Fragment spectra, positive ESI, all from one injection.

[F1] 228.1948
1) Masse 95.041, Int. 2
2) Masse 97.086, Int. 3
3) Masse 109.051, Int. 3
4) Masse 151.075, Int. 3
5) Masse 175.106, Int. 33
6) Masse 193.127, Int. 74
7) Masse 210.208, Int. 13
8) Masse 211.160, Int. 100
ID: Tentative composition C13H26NO2+. A better scan would help confirm this. Much of the strong signal is not assigned to this ion. Eluted at 6.3 min.

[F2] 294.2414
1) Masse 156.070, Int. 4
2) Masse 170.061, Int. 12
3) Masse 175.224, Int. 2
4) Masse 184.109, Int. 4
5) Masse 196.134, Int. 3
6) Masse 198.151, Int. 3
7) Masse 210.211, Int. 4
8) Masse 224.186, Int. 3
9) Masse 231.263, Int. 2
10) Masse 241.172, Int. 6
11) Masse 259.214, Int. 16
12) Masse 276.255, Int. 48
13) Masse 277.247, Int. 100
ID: Tentative composition C18H32NO2+. A better scan would help confirm this. Much of the strong signal is not assigned to this ion. Eluted at 6.4 min.

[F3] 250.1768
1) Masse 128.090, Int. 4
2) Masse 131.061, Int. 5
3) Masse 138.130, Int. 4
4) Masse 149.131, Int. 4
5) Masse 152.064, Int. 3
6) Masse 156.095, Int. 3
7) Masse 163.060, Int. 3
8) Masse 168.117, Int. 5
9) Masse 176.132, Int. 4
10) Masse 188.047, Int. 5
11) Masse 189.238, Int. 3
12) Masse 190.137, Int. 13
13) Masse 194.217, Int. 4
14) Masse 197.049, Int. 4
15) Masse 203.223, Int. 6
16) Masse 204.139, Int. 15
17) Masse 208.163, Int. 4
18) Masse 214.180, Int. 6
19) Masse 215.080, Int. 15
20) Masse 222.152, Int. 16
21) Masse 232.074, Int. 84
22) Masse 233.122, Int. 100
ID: Tentative composition C13H25NNaO2+. This ion alone may not settle the call. Much of the strong signal is not assigned to this ion. Eluted at 6.7 min.

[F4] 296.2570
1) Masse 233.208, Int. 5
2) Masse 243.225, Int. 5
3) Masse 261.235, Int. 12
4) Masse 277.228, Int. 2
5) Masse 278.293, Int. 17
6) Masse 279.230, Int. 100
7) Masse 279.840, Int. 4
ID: Tentative composition C18H34NO2+. Eluted at 6.9 min.

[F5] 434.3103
1) Masse 93.089, Int. 4
2) Masse 98.984, Int. 5
3) Masse 111.134, Int. 3
4) Masse 115.075, Int. 4 <C6H11O2+>
5) Masse 128.953, Int. 8
6) Masse 163.016, Int. 4
7) Masse 172.085, Int. 4
8) Masse 184.887, Int. 5
9) Masse 214.057, Int. 3
10) Masse 244.997, Int. 9
11) Masse 271.905, Int. 4
12) Masse 292.200, Int. 11 <C16H26N3O2+ (C7H14N2O lost)>
13) Masse 345.198, Int. 7
14) Masse 356.738, Int. 4
15) Masse 376.259, Int. 100 <C21H34N3O3+ (C2H6N2 lost)>
16) Masse 416.297, Int. 5
17) Masse 434.313, Int. 40 <C23H40N5O3+ precursor>
ID: Ion C23H40N5O3+, likely [M+H]+ of C23H39N5O3; structure open. A better scan would help confirm this. Confidence 0.71. Eluted at 6.9 min.

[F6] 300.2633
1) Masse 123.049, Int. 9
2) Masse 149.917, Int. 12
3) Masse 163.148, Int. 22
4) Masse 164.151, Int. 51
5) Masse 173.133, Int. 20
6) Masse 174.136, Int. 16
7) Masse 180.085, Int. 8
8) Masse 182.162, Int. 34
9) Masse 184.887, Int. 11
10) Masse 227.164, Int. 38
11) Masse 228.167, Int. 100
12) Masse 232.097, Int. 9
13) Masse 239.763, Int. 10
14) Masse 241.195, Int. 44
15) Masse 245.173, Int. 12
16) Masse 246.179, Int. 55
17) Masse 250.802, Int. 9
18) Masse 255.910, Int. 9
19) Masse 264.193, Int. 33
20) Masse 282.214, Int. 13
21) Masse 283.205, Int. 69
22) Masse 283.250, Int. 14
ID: No confident formula. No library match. Eluted at 7.0 min.

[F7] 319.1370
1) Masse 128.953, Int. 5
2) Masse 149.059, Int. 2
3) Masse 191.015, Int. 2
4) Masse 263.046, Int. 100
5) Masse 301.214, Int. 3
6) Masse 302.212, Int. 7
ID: Composition C14H23O8+; not identified further. This ion alone may not settle the call. Eluted at 7.2 min.

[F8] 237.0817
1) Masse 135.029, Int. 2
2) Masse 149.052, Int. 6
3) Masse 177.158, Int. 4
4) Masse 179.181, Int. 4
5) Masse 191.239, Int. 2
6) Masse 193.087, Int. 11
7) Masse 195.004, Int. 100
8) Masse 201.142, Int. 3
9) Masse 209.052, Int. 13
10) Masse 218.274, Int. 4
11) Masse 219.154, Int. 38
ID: Probably not a sample metabolite as such: calcium adduct ion, CaC8H21O3S+. A better scan would help confirm this. Confidence 0.70. Eluted at 8.0 min.

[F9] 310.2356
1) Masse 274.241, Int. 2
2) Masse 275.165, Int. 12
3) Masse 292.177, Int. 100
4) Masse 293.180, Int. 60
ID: Composition C18H32NO3+; not identified further. A better scan would help confirm this. Much of the strong signal is not assigned to this ion. Eluted at 8.0 min.

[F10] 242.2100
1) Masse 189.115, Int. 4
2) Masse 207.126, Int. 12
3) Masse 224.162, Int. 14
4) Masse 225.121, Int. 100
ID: Tentative composition C14H28NO2+. Much of the strong signal is not assigned to this ion. Eluted at 8.0 min.

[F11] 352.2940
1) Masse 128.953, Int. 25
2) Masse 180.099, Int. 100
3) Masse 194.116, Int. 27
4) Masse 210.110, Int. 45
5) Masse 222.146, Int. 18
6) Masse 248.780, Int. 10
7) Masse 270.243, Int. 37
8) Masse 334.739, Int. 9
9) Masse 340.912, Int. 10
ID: Tentative composition C20H38N3O2+. A better scan would help confirm this. Eluted at 8.7 min.

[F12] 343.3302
1) Masse 95.085, Int. 2
2) Masse 105.033, Int. 24
3) Masse 240.232, Int. 100 <C15H30NO+ (C5H13NO lost)>
ID: Ion C20H43N2O2+, likely [M+H]+ of C20H42N2O2; structure open. Confidence 0.71. Eluted at 8.9 min.

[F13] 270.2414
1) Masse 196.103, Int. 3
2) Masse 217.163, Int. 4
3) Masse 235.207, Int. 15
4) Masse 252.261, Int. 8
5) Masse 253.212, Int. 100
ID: Composition C16H32NO2+; not identified further. A better scan would help confirm this. Eluted at 9.2 min.

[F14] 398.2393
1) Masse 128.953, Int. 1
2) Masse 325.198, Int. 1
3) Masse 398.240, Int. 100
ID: Tentative composition C21H33N3NaO3+. This ion alone may not settle the call. Eluted at 9.2 min.

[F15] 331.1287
1) Masse 98.984, Int. 1 <H4O4P+>
2) Masse 101.059, Int. 3 <C5H9O2+>
3) Masse 149.059, Int. 1
4) Masse 175.015, Int. 30 <C6H8O4P+ (C9H16O2 lost)>
5) Masse 181.026, Int. 1
6) Masse 227.046, Int. 3 <C10H12O4P+ (C5H12O2 lost)>
7) Masse 231.078, Int. 12 <C10H16O4P+ (C5H8O2 lost)>
8) Masse 275.068, Int. 12 <C11H16O6P+ (C4H8 lost)>
9) Masse 331.130, Int. 100 <C15H24O6P+ precursor>
ID: Tentative composition C15H24O6P+. Confidence 0.50. Eluted at 9.4 min.
Possible structures for C15H23O6P [M+H]+ (probability): CCCCOP(=O)(OCC1(CO)COC1)Oc1ccccc1 (in silico): 15%; something else: 85%

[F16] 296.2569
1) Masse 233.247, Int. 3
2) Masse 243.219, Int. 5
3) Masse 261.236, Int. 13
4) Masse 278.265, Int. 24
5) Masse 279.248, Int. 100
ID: Composition C18H34NO2+; not identified further. A better scan would help confirm this. Much of the strong signal is not assigned to this ion. Eluted at 9.6 min.

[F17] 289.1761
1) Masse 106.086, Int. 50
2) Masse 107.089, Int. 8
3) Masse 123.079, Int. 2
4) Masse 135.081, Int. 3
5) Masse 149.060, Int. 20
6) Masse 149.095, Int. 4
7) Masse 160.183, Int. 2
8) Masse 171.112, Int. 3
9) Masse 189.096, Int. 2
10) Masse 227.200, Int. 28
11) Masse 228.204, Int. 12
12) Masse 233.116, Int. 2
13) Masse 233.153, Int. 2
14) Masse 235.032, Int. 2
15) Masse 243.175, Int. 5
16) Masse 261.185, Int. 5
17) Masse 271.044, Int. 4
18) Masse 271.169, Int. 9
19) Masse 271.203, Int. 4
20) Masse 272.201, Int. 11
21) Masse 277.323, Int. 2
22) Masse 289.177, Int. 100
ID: By mass alone: 171.112 C8H15N2O2+, 135.081 C9H11O+, 106.086 C4H12NO2+. No confident formula. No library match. Eluted at 9.6 min.

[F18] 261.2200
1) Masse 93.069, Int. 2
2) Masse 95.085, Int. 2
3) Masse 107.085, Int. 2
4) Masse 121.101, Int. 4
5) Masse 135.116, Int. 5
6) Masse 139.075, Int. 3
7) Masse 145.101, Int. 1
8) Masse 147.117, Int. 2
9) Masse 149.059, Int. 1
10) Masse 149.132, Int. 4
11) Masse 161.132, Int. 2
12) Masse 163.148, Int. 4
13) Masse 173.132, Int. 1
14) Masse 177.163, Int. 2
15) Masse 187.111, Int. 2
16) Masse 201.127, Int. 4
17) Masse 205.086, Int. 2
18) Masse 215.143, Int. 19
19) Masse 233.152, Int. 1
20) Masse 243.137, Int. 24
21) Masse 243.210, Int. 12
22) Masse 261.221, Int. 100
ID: Composition C18H29O+; not identified further. Eluted at 9.8 min.

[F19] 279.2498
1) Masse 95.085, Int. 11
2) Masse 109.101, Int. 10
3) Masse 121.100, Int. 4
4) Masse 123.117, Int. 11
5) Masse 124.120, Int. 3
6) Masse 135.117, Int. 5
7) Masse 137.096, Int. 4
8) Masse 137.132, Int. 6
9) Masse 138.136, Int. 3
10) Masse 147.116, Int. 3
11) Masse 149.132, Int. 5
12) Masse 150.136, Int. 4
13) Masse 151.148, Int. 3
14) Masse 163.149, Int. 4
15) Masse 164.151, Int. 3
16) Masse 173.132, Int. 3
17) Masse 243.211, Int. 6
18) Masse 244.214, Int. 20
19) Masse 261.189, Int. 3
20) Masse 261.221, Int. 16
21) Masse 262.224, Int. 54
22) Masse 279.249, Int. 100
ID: Composition C18H32NO+; not identified further. The selected precursor is its M+1 isotope peak. Eluted at 9.9 min.

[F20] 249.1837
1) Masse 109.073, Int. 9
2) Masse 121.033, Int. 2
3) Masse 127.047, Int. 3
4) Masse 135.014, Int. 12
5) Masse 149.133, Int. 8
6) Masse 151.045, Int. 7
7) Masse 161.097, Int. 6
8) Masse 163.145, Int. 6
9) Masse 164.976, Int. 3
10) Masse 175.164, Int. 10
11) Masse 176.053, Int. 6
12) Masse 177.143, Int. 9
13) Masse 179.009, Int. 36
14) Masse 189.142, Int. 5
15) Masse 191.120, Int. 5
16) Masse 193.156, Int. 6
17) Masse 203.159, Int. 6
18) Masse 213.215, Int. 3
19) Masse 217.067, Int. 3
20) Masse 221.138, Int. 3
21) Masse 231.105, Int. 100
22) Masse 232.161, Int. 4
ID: Composition C16H25O2+; not identified further. A better scan would help confirm this. Much of the strong signal is not assigned to this ion. Eluted at 10.1 min.

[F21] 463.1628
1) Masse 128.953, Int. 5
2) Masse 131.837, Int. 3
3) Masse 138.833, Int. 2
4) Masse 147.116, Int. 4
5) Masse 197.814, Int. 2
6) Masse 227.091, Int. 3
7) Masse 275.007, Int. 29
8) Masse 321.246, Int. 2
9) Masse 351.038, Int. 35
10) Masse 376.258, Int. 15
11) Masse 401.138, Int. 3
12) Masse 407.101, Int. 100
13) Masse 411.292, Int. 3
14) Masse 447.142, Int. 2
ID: Formula candidates: C17H33N2NaO7PS+ (score 0.09, explains 69%). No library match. Eluted at 10.1 min.

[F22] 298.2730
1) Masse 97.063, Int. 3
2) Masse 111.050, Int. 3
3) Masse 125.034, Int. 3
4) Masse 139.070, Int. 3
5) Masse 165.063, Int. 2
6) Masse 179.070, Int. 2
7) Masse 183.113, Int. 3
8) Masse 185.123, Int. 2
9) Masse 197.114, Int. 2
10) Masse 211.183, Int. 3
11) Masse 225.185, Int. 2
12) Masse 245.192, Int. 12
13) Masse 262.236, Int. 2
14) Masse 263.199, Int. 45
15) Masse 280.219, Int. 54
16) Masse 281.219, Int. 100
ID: Composition C18H36NO2+; not identified further. A better scan would help confirm this. Much of the strong signal is not assigned to this ion. Eluted at 10.2 min.

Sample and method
Organism: Homo sapiens
MS platform: LTQ Orbitrap Velos
Run details: material: Calu-3 2B4 cells; time: 7 hours; treatment: MERS-CoV expressing RFP infection; method: lipidomics, positive mode
Data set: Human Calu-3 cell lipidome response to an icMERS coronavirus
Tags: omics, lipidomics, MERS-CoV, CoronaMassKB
